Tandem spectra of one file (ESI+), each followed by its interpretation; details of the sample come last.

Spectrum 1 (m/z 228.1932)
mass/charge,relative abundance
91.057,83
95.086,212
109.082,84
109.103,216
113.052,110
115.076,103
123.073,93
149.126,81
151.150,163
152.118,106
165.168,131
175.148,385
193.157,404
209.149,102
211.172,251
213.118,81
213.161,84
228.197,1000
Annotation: Tentative composition C13H26NO2+. RT 4.6 min.

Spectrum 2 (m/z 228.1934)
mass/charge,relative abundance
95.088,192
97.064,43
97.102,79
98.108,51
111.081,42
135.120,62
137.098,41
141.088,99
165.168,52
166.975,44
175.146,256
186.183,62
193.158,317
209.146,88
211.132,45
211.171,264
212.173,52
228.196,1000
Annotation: Ion formula C13H26NO2+; adduct and structure open. RT 4.6 min.

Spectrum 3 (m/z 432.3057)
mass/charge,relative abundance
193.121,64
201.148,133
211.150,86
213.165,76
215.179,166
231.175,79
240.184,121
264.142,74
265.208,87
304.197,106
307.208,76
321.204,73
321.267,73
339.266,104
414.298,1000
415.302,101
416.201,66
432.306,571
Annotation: Candidate ion formulas, none certain: C21H42N3O6+, score 0.26. Precursor loses H2O to 414.298. RT 4.9 min.

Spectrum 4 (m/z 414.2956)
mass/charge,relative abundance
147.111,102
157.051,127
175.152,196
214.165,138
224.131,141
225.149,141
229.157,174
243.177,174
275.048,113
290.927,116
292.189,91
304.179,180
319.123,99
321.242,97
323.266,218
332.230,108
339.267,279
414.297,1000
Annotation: Ion formula C26H40NO3+; adduct and structure open. Possibly formed in the source. RT 4.9 min.

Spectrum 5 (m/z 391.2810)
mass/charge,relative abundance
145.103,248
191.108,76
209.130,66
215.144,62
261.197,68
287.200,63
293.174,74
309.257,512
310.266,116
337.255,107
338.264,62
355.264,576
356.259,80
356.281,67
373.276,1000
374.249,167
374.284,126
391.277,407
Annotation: Likely 12-Ketolithocholic acid, CC(CCC(=O)O)C1CCC2C3CCC4CC(O)CCC4(C)C3CC(=O)C12C or a close isomer (C24H38O4, [M+H]+). Class: Steroids and steroid derivatives. RT 5.2 min.
Assigned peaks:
  373.276 = C24H37O3+
  355.264 = C24H35O2+
  337.255 = C24H33O+
  309.257 = C23H33+
  293.174 = C17H25O4+
  287.200 = C19H27O2+
  215.144 = C15H19O+
  191.108 = C12H15O2+
  145.103 = C11H13+
Structure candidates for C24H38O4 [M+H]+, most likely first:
  0.37 12-Ketolithocholic acid, CC(CCC(=O)O)C1CCC2C3CCC4CC(O)CCC4(C)C3CC(=O)C12C
  0.15 3beta-Hydroxy-11-oxo-5beta-cholan-24-oic Acid, CC(CCC(=O)O)C1CCC2C3CCC4CC(O)CCC4(C)C3C(=O)CC12C
  0.12 CC(CCC(=O)O)C1CCC2C3CCC4CCCCC4(C)C3C(=O)C(O)C12C
  0.12 7beta-Hydroxy-12-oxo-5beta-cholan-24-oic Acid, CC(CCC(=O)O)C1CCC2C3C(O)CC4CCCCC4(C)C3CC(=O)C12C
  0.24 something else

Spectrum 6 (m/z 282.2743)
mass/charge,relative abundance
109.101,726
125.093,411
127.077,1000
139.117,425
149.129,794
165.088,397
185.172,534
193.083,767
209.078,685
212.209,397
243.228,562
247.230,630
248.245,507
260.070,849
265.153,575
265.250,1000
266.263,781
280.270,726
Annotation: Tentative composition C18H36NO+. This scan alone may not settle the call. RT 7.2 min.

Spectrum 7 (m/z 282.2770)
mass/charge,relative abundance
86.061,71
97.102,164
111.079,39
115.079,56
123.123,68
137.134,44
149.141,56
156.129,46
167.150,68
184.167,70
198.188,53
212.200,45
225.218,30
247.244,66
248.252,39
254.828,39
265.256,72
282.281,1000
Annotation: Tentative composition C18H36NO+. RT 7.2 min.

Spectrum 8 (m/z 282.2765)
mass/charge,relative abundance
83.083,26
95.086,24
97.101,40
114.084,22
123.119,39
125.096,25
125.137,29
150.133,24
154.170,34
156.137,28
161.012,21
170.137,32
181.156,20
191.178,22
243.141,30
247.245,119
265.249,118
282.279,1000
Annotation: Ion C18H36NO+, likely [M+H]+ of C18H35NO; structure open. RT 7.2 min.

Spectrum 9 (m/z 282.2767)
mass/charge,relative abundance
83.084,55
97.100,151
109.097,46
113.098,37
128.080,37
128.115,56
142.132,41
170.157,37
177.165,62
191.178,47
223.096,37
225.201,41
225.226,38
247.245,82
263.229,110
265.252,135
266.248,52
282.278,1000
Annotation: Tentative composition C18H36NO+. RT 7.2 min.

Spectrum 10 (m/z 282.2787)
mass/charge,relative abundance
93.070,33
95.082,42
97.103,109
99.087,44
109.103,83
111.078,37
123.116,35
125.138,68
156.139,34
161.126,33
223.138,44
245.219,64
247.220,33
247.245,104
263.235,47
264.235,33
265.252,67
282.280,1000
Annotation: Tentatively the lipid FA 18:1 amide (C18H35NO, [M+H]+). RT 7.2 min.

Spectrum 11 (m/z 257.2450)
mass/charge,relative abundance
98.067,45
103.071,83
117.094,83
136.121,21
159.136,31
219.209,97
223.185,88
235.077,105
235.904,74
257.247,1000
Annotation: Tentative composition C16H33O2+. RT 7.5 min.

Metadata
Acquired on: maXis
Sample: run type: blank
Project: Staphylococcus aureus SA113 - Mice atopic dermatitis experiments
Keywords: atopic dermatitis, Staphylococcus aureus
